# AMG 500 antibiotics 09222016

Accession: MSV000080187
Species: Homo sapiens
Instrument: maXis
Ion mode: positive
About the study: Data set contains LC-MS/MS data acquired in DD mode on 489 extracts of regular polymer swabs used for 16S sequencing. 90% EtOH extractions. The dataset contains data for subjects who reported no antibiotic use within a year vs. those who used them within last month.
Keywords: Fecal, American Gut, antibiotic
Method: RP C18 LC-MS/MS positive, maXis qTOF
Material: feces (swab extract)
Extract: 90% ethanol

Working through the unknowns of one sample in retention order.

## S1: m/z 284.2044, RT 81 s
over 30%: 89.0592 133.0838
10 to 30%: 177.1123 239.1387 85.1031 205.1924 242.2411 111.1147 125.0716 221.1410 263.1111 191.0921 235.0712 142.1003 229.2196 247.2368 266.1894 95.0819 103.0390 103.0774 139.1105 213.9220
Not annotated.

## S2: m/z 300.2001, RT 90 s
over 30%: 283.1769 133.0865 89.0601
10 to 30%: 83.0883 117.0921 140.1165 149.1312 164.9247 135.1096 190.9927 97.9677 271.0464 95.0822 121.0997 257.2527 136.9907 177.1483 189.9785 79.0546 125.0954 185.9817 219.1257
Fragments with one fitting formula: 125.0954 C8H13O+, 79.0546 C6H7+.

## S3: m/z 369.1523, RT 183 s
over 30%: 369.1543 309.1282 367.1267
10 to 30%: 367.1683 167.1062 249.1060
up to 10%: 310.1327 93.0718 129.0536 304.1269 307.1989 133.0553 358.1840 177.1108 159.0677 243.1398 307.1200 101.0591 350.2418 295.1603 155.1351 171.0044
Fragments with one fitting formula: 167.1062 C10H15O2+, 101.0591 C5H9O2+.
